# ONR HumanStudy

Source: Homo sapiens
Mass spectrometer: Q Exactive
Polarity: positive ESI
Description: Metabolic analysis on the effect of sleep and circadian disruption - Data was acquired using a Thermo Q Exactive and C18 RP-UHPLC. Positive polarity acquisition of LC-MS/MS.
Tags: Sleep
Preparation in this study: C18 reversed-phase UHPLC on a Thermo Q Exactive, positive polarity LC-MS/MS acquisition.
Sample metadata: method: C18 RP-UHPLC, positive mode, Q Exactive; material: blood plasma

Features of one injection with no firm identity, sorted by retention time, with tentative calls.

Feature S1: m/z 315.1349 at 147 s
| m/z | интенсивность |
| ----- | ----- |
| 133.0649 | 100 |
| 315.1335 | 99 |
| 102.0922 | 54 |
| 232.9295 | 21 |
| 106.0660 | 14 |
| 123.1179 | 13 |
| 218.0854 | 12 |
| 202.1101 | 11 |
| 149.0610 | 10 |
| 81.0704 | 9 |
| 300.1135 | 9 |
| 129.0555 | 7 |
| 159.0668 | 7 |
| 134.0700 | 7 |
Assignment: Ion formula probably C20H20NaO2+. Another ion of the same compound would help confirm this.

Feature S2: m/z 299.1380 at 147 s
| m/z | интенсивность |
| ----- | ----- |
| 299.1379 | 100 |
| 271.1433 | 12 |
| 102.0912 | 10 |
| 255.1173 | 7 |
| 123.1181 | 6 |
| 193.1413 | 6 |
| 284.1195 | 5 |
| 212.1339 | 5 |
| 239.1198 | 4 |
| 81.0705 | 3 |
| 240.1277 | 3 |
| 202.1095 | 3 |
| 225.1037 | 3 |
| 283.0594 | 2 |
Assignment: Ion formula probably C17H19N2O3+. This scan alone may not settle the call.

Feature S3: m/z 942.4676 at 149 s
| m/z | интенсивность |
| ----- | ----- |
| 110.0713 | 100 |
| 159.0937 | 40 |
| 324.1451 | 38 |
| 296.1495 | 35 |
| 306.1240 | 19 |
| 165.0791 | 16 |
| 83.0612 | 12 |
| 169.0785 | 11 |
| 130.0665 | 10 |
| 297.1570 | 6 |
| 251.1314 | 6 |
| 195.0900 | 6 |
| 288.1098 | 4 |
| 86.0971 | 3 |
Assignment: [M+H]+ of C43H63N11O13; a weak lead is CC(C)CC(NC(=O)C(CC(C)C)NC(=O)C(CO)NC(=O)C(C)NC(=O)C(CO)NC(=O)C(CCC(=O)O)NC(=O)C(Cc1c[nH]c2ccccc12)NC(=O)C(N)Cc1cnc[nH]1)C(=O)O or something close to it. Estimated probability 0.67.
Peak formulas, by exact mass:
83.0612 = C4H7N2+
110.0713 = C5H8N3+
165.0791 = C9H11NO2+•
Ranked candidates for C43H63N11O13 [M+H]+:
CC(C)CC(NC(=O)C(CC(C)C)NC(=O)C(CO)NC(=O)C(C)NC(=O)C(CO)NC(=O)C(CCC(=O)O)NC(=O)C(Cc1c[nH]c2ccccc12)NC(=O)C(N)Cc1cnc[nH]1)C(=O)O (0.67)
something else (0.33)

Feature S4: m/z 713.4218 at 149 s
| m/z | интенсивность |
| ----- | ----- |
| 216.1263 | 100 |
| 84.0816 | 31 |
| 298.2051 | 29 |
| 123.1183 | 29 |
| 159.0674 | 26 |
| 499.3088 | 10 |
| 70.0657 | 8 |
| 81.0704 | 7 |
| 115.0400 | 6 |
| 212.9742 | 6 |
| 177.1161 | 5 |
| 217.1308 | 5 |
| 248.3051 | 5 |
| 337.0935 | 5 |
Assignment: Ion formula probably C36H61N2O12+. Estimated probability 0.67.
Peak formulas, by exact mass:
70.0657 = C4H8N+
81.0704 = C6H9+
84.0816 = C5H10N+
115.0400 = C5H7O3+
159.0674 = C10H9NO+•
216.1263 = C13H16N2O+•
298.2051 = C19H26N2O+•
337.0935 = C16H17O8+
499.3088 = C23H47O11+

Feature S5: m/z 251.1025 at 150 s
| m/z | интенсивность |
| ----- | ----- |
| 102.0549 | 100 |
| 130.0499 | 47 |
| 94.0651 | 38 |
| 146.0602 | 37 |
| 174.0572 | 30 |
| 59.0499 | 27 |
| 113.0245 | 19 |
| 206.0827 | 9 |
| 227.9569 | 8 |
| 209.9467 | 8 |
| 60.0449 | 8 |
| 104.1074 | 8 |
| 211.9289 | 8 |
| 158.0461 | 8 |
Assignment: [M+H]+ of C12H14N2O4; a weak lead is methyl 4-(2-aminophenyl)-2-formamido-4-oxobutanoate, COC(=O)C(CC(=O)c1ccccc1N)NC=O or something close to it. Likely class: Carboxylic acids and derivatives. Estimated probability 0.51.
Peak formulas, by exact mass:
59.0499 = C3H7O+
60.0449 = C2H6NO+
94.0651 = C6H8N+
102.0549 = C4H8NO2+
130.0499 = C5H8NO3+
146.0602 = C9H8NO+
Ranked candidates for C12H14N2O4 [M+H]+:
methyl 4-(2-aminophenyl)-2-formamido-4-oxobutanoate, COC(=O)C(CC(=O)c1ccccc1N)NC=O (0.34)
something else (0.66)

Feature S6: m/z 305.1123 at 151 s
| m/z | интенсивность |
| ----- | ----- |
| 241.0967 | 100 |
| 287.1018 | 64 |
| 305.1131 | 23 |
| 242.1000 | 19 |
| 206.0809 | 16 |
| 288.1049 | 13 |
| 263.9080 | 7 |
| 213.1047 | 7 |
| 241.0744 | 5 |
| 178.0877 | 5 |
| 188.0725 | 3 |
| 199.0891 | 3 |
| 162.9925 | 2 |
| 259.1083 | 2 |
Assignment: C15H17N2O5+; most likely C15H16N2O5 as [M+H]+. No structure assigned. Estimated probability 0.82.
Peak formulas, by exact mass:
206.0809 = C11H12NO3+ (loss of C4H5NO2)
241.0967 = C14H13N2O2+ (loss of CH2O2 + H2O)
287.1018 = C15H15N2O4+ (loss of H2O)
305.1131 = C15H17N2O5+ (precursor)

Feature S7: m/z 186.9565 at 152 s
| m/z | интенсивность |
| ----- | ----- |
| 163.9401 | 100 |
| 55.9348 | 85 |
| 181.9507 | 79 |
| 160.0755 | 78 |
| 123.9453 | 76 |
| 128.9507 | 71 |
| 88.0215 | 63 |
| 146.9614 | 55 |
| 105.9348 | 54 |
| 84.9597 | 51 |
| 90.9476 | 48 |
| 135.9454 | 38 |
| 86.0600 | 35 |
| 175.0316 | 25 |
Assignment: Reads as inorganic or metal-containing ion. Estimated probability 0.80.

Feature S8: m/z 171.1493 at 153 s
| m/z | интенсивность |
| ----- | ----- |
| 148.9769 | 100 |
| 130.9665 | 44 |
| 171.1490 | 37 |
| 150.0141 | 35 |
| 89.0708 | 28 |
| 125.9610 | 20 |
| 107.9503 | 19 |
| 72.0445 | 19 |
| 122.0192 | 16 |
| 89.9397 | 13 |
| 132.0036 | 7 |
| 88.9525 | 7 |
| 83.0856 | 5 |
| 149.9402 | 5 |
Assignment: Ion formula probably C9H19N2O+. Much of the strong signal is not assigned to this ion.

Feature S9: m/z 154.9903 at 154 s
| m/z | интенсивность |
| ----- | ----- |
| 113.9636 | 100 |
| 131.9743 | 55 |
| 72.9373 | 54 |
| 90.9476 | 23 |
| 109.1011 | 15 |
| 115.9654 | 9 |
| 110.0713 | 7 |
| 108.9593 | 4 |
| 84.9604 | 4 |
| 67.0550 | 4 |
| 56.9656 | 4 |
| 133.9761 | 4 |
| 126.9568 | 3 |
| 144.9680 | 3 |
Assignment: Reads as inorganic or metal-containing ion. Estimated probability 0.80.

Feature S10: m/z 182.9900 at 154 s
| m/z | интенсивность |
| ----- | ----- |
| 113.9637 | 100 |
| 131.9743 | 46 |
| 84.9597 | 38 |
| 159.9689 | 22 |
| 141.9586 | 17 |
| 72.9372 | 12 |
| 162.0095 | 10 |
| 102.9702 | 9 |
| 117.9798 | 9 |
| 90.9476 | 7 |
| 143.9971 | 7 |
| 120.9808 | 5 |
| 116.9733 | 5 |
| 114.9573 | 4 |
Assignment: Reads as inorganic or metal-containing ion. Estimated probability 0.80.

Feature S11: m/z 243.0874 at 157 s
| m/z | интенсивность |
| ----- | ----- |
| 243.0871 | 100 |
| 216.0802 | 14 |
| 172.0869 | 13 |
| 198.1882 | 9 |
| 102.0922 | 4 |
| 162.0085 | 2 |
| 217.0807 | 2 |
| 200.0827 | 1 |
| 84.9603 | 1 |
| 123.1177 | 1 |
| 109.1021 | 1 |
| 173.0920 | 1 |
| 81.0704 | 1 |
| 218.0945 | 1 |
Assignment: Ion formula C12H11N4O2+; adduct and structure open. This scan alone may not settle the call.

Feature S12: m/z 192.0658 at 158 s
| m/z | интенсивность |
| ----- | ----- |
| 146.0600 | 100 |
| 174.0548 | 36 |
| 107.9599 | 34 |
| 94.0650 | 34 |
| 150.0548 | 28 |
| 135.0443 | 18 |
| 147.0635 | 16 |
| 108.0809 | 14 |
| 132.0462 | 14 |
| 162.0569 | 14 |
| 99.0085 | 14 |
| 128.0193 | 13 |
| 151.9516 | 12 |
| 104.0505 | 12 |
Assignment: C10H10NO3+; most likely C10H9NO3 as [M+H]+. No structure assigned. Estimated probability 0.80.
Peak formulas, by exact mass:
94.0650 = C6H8N+ (loss of C4H2O3)
99.0085 = C4H3O3+ (loss of C6H7N)
104.0505 = C7H6N+ (loss of C3H4O3)
108.0809 = C7H10N+ (loss of C3O3)
135.0443 = C8H7O2+ (loss of C2H3NO)
146.0600 = C9H8NO+ (loss of CH2O2)
150.0548 = C8H8NO2+ (loss of C2H2O)
174.0548 = C10H8NO2+ (loss of H2O)

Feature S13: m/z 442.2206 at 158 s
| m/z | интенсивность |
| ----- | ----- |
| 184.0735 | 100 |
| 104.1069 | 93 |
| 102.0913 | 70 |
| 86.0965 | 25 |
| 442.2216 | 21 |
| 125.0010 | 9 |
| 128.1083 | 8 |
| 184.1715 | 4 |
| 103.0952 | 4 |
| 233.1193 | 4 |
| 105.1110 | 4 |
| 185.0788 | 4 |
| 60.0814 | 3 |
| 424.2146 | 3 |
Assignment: A weak lead: LPC 10:1;O2, C18H36NO9P, [M+H]+. Estimated probability 0.58.
Peak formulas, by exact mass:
86.0965 = C5H12N+
102.0913 = C5H12NO+
104.1069 = C5H14NO+
184.0735 = C5H15NO4P+
442.2216 = C18H37NO9P+ (precursor)

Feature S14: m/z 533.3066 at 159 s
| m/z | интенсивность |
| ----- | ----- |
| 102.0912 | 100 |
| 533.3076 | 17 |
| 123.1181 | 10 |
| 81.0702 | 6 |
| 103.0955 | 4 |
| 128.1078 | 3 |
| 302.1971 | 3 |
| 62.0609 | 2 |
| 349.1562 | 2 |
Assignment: Low-mass fragments fit 81.0702 C6H9+. Candidate ion formulas, none certain: C25H45N2O10+, score 0.11.

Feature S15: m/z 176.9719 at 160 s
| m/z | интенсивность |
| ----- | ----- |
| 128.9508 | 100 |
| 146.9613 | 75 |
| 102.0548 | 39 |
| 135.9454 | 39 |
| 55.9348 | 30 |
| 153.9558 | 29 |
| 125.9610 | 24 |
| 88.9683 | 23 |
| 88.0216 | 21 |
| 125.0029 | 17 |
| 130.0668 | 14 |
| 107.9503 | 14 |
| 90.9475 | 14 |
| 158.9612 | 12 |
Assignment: Reads as inorganic or metal-containing ion. Estimated probability 0.80.

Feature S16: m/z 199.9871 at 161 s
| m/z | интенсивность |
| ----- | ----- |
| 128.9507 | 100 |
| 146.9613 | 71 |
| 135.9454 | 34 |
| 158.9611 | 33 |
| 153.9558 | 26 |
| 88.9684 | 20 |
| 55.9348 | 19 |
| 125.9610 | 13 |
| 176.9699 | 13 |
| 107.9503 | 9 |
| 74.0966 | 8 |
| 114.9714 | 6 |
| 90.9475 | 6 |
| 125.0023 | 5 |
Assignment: Reads as inorganic or metal-containing ion. Estimated probability 0.80.

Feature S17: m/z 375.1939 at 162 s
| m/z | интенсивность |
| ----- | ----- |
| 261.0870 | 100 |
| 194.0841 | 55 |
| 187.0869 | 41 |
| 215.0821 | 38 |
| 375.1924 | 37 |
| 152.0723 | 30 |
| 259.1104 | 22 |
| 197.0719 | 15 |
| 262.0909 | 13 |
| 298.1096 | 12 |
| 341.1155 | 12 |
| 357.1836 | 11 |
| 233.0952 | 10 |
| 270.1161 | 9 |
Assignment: Losses from the precursor: H2O to 357.1836.

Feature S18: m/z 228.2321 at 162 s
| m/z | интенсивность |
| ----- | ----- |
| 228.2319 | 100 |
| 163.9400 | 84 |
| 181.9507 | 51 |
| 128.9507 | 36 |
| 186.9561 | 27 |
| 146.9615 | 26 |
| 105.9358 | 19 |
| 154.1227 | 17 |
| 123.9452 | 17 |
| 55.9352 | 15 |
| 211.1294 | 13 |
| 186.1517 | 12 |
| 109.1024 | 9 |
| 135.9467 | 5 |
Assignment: Ion formula probably C14H30NO+. This scan alone may not settle the call. Much of the strong signal is not assigned to this ion.

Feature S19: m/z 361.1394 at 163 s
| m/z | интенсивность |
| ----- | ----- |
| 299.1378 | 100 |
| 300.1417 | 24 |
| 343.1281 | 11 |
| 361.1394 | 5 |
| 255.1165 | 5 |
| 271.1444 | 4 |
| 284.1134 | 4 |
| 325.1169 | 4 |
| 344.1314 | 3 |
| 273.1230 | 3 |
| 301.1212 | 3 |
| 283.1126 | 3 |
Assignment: C18H21N2O6+; most likely C18H20N2O6 as [M+H]+. No structure assigned. This scan alone may not settle the call. Estimated probability 0.89.
Peak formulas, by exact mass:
271.1444 = C16H19N2O2+ (loss of C2H2O4)
299.1378 = C17H19N2O3+ (loss of CH2O3)
343.1281 = C18H19N2O5+ (loss of H2O)
361.1394 = C18H21N2O6+ (precursor)
Ranked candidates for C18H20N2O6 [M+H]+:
CC1=C(CCC(=O)O)C(=Cc2[nH]c(C=O)c(C)c2CCC(=O)O)NC1=O (in silico) (0.08)
Cc1c(-c2[nH]c(C=O)c(CCC(=O)O)c2C)[nH]c(C=O)c1CCC(=O)O (in silico) (0.03)
Cc1c(C=O)[nH]c(-c2[nH]c(C=O)c(C)c2CCC(=O)O)c1CCC(=O)O (in silico) (0.03)
something else (0.86)

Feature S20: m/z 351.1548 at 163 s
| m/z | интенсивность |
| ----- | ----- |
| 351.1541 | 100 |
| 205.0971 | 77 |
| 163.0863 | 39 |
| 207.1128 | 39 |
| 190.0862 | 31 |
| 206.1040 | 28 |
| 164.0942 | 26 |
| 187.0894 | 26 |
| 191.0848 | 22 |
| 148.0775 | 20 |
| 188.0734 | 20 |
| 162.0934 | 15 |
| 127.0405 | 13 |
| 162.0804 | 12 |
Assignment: Losses from the precursor: C6H10O4 to 205.0971.

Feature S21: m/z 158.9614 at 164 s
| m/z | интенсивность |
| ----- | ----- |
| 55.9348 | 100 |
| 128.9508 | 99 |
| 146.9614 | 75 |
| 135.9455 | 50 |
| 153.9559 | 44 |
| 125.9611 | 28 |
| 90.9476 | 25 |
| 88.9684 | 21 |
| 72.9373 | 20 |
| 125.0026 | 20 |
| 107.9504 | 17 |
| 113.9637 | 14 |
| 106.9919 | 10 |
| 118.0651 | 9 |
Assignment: Reads as inorganic or metal-containing ion. Estimated probability 0.80.

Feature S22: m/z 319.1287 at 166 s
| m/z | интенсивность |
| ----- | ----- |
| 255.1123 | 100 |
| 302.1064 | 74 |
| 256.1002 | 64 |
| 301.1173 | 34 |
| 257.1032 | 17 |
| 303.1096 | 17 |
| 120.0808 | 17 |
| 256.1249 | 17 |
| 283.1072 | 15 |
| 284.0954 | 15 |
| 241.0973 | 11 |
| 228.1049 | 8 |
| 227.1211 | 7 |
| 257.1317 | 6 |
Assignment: C16H19N2O5+; most likely C16H18N2O5 as [M+H]+. No structure assigned.

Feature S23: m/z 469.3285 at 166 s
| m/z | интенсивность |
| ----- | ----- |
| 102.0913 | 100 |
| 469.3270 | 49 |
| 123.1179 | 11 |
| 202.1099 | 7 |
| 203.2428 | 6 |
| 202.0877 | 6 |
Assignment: Ion formula probably C28H46NaO4+. Another ion of the same compound would help confirm this. Much of the strong signal is not assigned to this ion.

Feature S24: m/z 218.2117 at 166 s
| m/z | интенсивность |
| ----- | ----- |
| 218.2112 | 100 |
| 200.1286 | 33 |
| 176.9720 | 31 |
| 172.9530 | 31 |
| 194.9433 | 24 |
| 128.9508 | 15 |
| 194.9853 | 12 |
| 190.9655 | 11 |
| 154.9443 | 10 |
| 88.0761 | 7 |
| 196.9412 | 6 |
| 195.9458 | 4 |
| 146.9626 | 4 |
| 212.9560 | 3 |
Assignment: Ion formula C12H28NO2+; adduct and structure open. This scan alone may not settle the call. Much of the strong signal is not assigned to this ion.

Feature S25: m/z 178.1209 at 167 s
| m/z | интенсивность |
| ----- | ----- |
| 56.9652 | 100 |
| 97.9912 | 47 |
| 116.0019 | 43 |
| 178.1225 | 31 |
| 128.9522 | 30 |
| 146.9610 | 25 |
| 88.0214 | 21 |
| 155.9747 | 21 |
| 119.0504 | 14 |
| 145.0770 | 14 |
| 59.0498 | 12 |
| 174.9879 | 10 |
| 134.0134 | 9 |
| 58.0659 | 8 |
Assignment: Ion formula probably C9H17NNaO+. Another ion of the same compound would help confirm this. Much of the strong signal is not assigned to this ion.

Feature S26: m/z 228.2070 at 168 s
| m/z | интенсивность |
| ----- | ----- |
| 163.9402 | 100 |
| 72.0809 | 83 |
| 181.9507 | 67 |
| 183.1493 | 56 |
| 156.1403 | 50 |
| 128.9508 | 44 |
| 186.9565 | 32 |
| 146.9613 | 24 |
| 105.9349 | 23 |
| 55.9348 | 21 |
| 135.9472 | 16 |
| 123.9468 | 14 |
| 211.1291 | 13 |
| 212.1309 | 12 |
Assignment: Ion formula probably C12H26N3O+. This scan alone may not settle the call. Much of the strong signal is not assigned to this ion.

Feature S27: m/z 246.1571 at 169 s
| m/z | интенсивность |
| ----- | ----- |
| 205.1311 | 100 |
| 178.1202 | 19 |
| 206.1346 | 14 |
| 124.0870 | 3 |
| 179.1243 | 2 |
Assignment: Ion formula probably C12H21N3NaO+. Another ion of the same compound would help confirm this. Estimated probability 0.85.
Peak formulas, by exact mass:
178.1202 = C9H17NNaO+ (loss of C3H4N2)
205.1311 = C10H18N2NaO+ (loss of C2H3N)

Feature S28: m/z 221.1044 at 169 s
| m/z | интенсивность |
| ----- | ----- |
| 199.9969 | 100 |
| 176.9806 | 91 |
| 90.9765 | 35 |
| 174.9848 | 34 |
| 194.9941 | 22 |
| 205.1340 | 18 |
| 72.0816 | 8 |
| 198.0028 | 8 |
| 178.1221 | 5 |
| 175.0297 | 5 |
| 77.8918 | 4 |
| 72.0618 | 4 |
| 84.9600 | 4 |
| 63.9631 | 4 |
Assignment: Ion formula probably C10H18KN2O+. Another ion of the same compound would help confirm this. Much of the strong signal is not assigned to this ion.

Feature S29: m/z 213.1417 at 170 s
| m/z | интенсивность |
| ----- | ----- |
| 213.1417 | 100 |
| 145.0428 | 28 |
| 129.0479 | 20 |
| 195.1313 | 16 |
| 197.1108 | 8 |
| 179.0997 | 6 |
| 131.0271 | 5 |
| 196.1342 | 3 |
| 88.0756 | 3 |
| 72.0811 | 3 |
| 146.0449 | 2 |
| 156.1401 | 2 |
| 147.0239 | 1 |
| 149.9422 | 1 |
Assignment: Losses from the precursor: H2O to 195.1313. Low-mass fragments fit 72.0811 C4H10N+.
